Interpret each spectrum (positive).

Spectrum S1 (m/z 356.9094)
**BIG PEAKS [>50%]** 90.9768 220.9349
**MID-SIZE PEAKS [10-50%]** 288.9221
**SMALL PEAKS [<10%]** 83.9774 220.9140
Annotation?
Reads as inorganic or metal-containing ion. This scan alone may not settle the call. Retention 0.6 min.

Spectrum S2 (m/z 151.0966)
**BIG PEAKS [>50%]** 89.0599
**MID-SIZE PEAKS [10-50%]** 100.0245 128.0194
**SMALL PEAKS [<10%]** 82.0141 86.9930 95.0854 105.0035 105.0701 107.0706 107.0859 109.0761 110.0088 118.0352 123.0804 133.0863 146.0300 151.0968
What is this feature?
[M+H]+ of C6H14O4, probably Triethylene glycol, OCCOCCOCCO. Class: Organooxygen compounds. Retention 1.1 min.
Candidates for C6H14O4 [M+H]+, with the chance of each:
- Triethylene glycol, OCCOCCOCCO 0.80
- not listed 0.20

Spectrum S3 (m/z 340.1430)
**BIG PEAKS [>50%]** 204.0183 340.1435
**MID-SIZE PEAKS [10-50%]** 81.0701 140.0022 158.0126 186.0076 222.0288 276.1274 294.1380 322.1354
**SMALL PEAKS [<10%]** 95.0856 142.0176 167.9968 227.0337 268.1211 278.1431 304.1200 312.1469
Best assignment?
Fragments: 294.1380 C15H21ClN3O+, 276.1274 C15H19ClN3+, 204.0183 C6H7ClN3O3+, 186.0076 C6H5ClN3O2+, 158.0126 C5H5ClN3O+, 81.0701 C6H9+. Likely formula C16H22ClN3O3 ([M+H]+, ion C16H23ClN3O3+). Retention 3.5 min.
Candidates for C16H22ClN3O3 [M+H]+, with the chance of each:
- CC1C(Nc2cnn(CC(=O)O)c(=O)c2Cl)CC2CC1C2(C)C 0.13
- Cn1c(CCCC(=O)O)nc2cc(N(CCO)CCCl)ccc21 0.06
- CC1C2CC(CC(C)(C)C2)N1c1cnn(CC(=O)O)c(=O)c1Cl 0.04
- not listed 0.77

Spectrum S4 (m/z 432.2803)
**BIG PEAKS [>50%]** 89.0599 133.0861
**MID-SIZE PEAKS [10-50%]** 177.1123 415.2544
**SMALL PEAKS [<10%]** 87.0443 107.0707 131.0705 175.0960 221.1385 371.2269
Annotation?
Peaks explained: 415.2544 C18H39O10+, 177.1123 C8H17O4+, 133.0861 C6H13O3+, 89.0599 C4H9O2+, 87.0443 C4H7O2+. [M+NH4]+ of C18H38O10, probably Nonaethylene glycol, OCCOCCOCCOCCOCCOCCOCCOCCOCCO. Retention 3.7 min.
Candidates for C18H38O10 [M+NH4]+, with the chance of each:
- Nonaethylene glycol, OCCOCCOCCOCCOCCOCCOCCOCCOCCO 0.88
- not listed 0.12

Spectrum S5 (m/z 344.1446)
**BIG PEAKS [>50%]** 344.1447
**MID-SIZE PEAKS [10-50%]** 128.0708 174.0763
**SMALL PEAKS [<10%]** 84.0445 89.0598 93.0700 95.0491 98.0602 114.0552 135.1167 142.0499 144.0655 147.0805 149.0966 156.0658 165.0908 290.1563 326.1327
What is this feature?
Ion formula probably C14H22N3O7+. This spectrum alone may not be enough to confirm it. Retention 3.7 min.

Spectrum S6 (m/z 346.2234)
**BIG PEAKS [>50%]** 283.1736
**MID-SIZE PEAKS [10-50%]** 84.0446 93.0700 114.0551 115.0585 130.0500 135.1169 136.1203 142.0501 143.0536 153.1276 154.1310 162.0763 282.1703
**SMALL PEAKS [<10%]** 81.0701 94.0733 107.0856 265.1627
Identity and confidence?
Ion formula probably C17H32NO6+. This scan alone may not settle the call. Retention 3.8 min.
Candidates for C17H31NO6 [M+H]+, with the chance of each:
- CC(O)C(NC(=O)CCCCCCCCCCCC(=O)O)C(=O)O 0.10
- not listed 0.90

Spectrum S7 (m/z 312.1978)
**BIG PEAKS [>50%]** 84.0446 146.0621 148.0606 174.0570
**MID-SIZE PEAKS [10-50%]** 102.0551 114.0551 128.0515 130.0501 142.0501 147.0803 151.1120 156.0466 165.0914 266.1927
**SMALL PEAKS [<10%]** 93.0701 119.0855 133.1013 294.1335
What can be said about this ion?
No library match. No confident formula. Mass differences fit CH2O2 to 266.1927. By mass alone: 165.0914 C10H13O2+, 151.1120 C10H15O+, 133.1013 C10H13+, 119.0855 C9H11+, 114.0551 C5H8NO2+, 102.0551 C4H8NO2+, 93.0701 C7H9+, 84.0446 C4H6NO+. Retention 3.9 min.

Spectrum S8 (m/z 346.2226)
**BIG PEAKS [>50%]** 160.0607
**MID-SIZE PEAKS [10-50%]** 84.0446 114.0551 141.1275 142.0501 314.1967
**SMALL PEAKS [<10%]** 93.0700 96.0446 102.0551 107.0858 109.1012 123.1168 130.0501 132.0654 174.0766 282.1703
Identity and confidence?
Ion formula probably C17H32NO6+. Retention 4.2 min.

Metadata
Instrument: Q Exactive
Method: Q Exactive LC-MS
Run type: standard
Material: L-NGG
Title: 220420 PlumesBlooms EnvMetabOrbi
